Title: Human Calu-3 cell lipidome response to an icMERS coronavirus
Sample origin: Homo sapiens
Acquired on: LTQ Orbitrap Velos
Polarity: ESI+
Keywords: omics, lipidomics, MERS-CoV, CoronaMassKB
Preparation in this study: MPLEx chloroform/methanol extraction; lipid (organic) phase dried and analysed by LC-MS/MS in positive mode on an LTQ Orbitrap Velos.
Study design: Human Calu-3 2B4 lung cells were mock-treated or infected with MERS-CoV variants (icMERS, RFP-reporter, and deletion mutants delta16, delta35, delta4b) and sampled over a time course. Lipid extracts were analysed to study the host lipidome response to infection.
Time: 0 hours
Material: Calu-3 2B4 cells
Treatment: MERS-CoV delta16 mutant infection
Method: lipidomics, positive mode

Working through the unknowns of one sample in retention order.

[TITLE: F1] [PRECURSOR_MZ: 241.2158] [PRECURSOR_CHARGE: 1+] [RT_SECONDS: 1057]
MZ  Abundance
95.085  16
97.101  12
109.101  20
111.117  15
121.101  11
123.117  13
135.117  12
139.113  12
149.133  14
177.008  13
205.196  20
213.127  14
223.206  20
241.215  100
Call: Ion C15H29O2+, likely [M+H]+ of C15H28O2; structure open. Estimated probability 0.72.
Peak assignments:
  241.215: C15H29O2+ (precursor)
  223.206: C15H27O+ (H2O lost)
  205.196: C15H25+ (2 H2O lost)
  123.117: C9H15+ (C6H14O2 lost)
  121.101: C9H13+ (C6H16O2 lost)
  111.117: C8H15+ (C7H14O2 lost)
  109.101: C8H13+ (C7H16O2 lost)
  97.101: C7H13+ (C8H16O2 lost)
  95.085: C7H11+ (C8H18O2 lost)

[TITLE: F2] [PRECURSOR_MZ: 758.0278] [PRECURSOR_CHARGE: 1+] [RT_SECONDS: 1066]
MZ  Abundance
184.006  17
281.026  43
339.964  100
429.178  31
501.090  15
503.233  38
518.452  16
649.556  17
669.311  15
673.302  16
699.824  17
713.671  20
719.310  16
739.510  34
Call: Likely siloxane background ion. A better scan would help confirm this. Estimated probability 0.93.

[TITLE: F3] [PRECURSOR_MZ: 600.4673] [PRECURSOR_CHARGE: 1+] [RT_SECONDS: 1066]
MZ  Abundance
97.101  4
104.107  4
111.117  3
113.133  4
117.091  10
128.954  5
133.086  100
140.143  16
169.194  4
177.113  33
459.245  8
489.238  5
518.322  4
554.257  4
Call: Likely Polidocanol, CCCCCCCCCCCCOCCOCCOCCOCCOCCOCCOCCOCCOCCO or a close isomer (C30H62O10, [M+NH4]+). Class: Organooxygen compounds. Estimated probability 0.87.
Structure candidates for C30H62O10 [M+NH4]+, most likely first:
  87% Polidocanol, CCCCCCCCCCCCOCCOCCOCCOCCOCCOCCOCCOCCOCCO
  13% other
Peak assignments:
  177.113: C8H17O4+
  133.086: C6H13O3+
  117.091: C6H13O2+
  97.101: C7H13+

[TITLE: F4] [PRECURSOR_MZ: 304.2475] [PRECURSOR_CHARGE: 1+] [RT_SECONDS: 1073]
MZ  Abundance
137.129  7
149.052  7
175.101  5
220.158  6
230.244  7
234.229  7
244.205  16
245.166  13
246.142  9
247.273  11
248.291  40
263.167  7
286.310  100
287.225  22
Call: Best ion formula, uncertain: C16H34NO4+. A better scan would help confirm this. Much of the strong signal is not assigned to this ion.

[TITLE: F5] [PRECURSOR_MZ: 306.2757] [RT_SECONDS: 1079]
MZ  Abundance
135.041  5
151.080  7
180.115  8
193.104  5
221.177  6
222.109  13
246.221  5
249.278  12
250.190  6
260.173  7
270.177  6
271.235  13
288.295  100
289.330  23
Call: Best ion formula, uncertain: C18H37NNaO+. This ion alone may not settle the call. Much of the strong signal is not assigned to this ion.

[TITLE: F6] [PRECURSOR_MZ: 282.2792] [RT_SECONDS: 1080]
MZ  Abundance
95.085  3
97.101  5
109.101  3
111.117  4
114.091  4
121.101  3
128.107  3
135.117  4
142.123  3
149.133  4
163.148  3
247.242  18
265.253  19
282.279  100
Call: Tentatively the lipid FA 18:1 amide (C18H35NO, [M+H]+). Estimated probability 0.60.
Peak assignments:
  282.279: C18H36NO+ (precursor)
  265.253: C18H33O+ (NH3 lost)
  247.242: C18H31+ (H2O + NH3 lost)
  149.133: C11H17+ (C7H19NO lost)
  142.123: C8H16NO+ (C10H20 lost)
  135.117: C10H15+ (C8H21NO lost)
  128.107: C7H14NO+ (C11H22 lost)
  121.101: C9H13+ (C9H23NO lost)
  114.091: C6H12NO+ (C12H24 lost)
  111.117: C8H15+ (C10H21NO lost)
  109.101: C8H13+ (C10H23NO lost)
  97.101: C7H13+ (C11H23NO lost)
  95.085: C7H11+ (C11H25NO lost)

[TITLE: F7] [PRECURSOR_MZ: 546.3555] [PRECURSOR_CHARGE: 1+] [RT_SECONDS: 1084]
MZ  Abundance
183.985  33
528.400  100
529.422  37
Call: Composition C28H53NO7P+; not identified further. A better scan would help confirm this. Much of the strong signal is not assigned to this ion.

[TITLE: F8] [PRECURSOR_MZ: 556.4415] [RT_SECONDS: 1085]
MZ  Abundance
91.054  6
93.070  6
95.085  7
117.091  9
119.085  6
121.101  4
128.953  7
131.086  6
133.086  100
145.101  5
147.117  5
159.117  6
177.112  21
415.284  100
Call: [M+NH4]+ of C28H58O9; a weak lead is Octaethylene glycol monododecyl ether, CCCCCCCCCCCCOCCOCCOCCOCCOCCOCCOCCOCCO or something close to it. Class: Organooxygen compounds. Estimated probability 0.67.
Structure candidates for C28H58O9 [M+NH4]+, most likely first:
  67% Octaethylene glycol monododecyl ether, CCCCCCCCCCCCOCCOCCOCCOCCOCCOCCOCCOCCO
  33% other
Peak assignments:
  177.112: C8H17O4+
  159.117: C12H15+
  147.117: C11H15+
  145.101: C11H13+
  133.086: C6H13O3+
  131.086: C10H11+
  121.101: C9H13+
  119.085: C9H11+
  117.091: C6H13O2+
  95.085: C7H11+
  93.070: C7H9+
  91.054: C7H7+
